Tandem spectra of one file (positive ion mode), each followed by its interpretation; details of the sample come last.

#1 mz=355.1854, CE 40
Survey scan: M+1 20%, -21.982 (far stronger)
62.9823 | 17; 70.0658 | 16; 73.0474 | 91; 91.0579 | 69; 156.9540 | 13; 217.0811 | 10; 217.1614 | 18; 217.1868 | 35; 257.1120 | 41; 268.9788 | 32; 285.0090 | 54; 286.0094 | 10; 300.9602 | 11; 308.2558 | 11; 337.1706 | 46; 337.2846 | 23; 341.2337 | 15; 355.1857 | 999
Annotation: Probably not a sample metabolite as such: calcium adduct ion, CaC17H33NO2S+. Retention 6.9 min.

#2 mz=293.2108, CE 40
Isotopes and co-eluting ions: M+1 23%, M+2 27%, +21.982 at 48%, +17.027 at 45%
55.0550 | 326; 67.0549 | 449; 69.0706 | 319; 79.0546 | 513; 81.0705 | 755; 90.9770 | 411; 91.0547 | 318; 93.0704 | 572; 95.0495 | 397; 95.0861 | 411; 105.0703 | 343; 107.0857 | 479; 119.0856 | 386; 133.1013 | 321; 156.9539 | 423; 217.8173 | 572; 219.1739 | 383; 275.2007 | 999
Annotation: Losses from the precursor: H2O to 275.2007. Small ions: 133.1013 C10H13+, 119.0856 C9H11+, 107.0857 C8H11+, 105.0703 C8H9+, 95.0861 C7H11+, 95.0495 C6H7O+, 93.0704 C7H9+, 91.0547 C7H7+, 81.0705 C6H9+, 79.0546 C6H7+, 69.0706 C5H9+, 67.0549 C5H7+, 55.0550 C4H7+. Often a marker: 91.0547 (benzyl or tropylium); isomers are possible. Retention 6.9 min.

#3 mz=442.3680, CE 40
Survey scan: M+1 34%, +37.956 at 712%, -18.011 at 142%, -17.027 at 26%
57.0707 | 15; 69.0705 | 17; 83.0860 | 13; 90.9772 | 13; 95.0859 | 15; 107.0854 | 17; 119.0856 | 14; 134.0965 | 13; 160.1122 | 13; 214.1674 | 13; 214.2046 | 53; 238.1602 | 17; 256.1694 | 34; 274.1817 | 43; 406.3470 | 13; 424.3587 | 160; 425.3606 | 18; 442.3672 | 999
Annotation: Tentative composition C29H48NO2+. Retention 7.0 min.
Peak assignments: 442.3672 = C29H48NO2+ precursor; 424.3587 = C29H46NO+ (H2O lost); 406.3470 = C29H44N+ (2 H2O lost); 274.1817 = C17H24NO2+; 256.1694 = C17H22NO+; 238.1602 = C17H20N+; 160.1122 = C11H14N+; 134.0965 = C9H12N+; 119.0856 = C9H11+; 107.0854 = C8H11+; 95.0859 = C7H11+; 83.0860 = C6H11+; 69.0705 = C5H9+; 57.0707 = C4H9+

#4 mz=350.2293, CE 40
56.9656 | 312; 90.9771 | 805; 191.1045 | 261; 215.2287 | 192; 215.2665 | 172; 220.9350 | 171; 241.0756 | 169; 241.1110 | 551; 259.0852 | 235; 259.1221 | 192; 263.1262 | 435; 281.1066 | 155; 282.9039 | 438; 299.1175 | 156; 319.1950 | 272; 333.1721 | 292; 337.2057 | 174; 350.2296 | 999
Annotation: Tentative composition C18H33NNaO4+. This ion alone may not settle the call. The spectrum may be mixed. Retention 7.0 min.

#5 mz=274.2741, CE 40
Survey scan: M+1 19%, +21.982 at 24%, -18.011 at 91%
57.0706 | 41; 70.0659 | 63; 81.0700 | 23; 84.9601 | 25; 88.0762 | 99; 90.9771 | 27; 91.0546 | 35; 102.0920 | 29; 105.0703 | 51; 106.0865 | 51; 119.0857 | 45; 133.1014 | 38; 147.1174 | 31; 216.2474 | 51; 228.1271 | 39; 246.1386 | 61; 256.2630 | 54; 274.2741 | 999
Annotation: Ion formula C16H36NO2+; adduct and structure open. Retention 7.0 min.

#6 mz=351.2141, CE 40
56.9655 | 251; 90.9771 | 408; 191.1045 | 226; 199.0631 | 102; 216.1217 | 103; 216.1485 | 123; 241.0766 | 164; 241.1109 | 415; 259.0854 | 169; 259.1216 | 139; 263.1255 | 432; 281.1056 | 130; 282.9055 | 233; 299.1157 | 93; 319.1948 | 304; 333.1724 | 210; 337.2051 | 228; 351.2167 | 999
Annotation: Tentative composition C18H32NaO5+. This ion alone may not settle the call. The spectrum may be mixed. Retention 7.0 min.

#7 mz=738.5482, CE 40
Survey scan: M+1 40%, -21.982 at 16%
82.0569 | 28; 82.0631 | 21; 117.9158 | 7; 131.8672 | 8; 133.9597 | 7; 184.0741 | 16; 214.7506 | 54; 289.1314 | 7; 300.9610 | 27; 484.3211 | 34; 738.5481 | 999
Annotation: Tentative composition C40H77NNaO9+. A better scan would help confirm this. Retention 6.9 min.

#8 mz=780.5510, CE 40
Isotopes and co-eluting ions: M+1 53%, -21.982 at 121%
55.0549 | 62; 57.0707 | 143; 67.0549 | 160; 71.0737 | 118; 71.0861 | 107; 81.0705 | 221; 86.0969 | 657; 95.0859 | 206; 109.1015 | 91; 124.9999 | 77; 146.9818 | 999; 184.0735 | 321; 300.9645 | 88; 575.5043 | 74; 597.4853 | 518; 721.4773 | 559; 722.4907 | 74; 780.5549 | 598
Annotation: Ion C42H80NNaO8P+, likely [M+Na]+ of C42H80NO8P; structure open. Likely class: Glycerophospholipids. Retention 7.0 min.
Peak assignments: 780.5549 = C42H80NNaO8P+ precursor; 721.4773 = C39H71NaO8P+ (C3H9N lost); 146.9818 = C2H5NaO4P+; 109.1015 = C8H13+; 95.0859 = C7H11+; 86.0969 = C5H12N+; 81.0705 = C6H9+; 71.0861 = C5H11+; 67.0549 = C5H7+; 57.0707 = C4H9+; 55.0549 = C4H7+

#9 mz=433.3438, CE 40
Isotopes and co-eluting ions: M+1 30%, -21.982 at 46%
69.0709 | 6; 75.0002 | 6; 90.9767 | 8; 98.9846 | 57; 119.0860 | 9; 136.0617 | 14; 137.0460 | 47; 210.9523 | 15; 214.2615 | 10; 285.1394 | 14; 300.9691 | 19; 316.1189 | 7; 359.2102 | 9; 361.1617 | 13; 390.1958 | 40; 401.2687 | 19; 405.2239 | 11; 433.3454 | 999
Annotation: Tentative composition C29H46NaO+. This ion alone may not settle the call. Retention 7.0 min.

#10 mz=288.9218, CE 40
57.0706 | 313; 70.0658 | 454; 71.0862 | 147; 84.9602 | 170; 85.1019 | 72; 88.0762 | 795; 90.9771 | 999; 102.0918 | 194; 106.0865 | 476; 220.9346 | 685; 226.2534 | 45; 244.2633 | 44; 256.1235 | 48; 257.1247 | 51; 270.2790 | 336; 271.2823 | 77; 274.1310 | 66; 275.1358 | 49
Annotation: Reads as inorganic or metal-containing ion. The spectrum may be mixed. Retention 7.0 min.

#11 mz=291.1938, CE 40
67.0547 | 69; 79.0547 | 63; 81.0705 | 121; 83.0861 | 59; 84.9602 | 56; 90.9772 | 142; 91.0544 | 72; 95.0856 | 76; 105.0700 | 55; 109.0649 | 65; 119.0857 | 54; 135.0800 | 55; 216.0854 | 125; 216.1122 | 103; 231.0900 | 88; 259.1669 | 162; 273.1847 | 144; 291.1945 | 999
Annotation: Losses from the precursor: H2O to 273.1847. Small ions: 119.0857 C9H11+, 109.0649 C7H9O+, 105.0700 C8H9+, 95.0856 C7H11+, 91.0544 C7H7+, 83.0861 C6H11+, 81.0705 C6H9+, 79.0547 C6H7+, 67.0547 C5H7+. Often a marker: 91.0544 (benzyl or tropylium); isomers are possible. The spectrum may be mixed. Retention 7.0 min.

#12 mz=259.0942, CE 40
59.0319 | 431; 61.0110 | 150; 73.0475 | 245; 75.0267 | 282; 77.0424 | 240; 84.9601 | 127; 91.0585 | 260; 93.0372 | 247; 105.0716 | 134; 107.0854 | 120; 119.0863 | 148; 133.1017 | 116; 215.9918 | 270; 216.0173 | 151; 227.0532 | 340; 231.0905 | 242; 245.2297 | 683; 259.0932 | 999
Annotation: Small ions: 133.1017 C10H13+, 119.0863 C9H11+, 107.0854 C8H11+. The spectrum may be mixed. Retention 7.0 min.

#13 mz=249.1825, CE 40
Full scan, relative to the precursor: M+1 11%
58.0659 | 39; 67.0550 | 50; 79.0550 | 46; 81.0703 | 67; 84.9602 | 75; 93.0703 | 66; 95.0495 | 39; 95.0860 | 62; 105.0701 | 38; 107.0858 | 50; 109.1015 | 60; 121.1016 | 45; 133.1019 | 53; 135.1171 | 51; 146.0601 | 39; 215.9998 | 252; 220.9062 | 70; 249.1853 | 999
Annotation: Tentative composition C16H25O2+. Retention 7.0 min.
Peak assignments: 249.1853 = C16H25O2+ precursor; 135.1171 = C10H15+; 133.1019 = C10H13+; 121.1016 = C9H13+; 109.1015 = C8H13+; 107.0858 = C8H11+; 105.0701 = C8H9+; 95.0860 = C7H11+; 95.0495 = C6H7O+; 93.0703 = C7H9+; 81.0703 = C6H9+; 79.0550 = C6H7+; 67.0550 = C5H7+

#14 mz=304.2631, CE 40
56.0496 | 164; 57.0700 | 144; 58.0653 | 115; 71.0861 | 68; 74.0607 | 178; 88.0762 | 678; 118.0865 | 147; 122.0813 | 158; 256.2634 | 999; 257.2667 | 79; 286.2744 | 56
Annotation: Tentative composition C20H34NO+. The call may need more than this one scan. The spectrum may be mixed. Retention 7.0 min.

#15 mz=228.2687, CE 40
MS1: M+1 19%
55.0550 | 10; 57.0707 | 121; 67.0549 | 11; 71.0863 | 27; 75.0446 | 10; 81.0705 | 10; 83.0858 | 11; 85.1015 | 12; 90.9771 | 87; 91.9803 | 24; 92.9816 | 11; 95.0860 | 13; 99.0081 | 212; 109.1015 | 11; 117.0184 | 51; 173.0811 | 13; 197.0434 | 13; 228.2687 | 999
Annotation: Tentative composition C15H34N+. Retention 6.9 min.

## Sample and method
Sample origin: Triticum aestivum
MS platform: Thermo Q Exactive HF-X Orbitrap
Method: positive polarity, C18
Material: grain
Strain: Zhoumai 22
Extract: 80% methanol
Sample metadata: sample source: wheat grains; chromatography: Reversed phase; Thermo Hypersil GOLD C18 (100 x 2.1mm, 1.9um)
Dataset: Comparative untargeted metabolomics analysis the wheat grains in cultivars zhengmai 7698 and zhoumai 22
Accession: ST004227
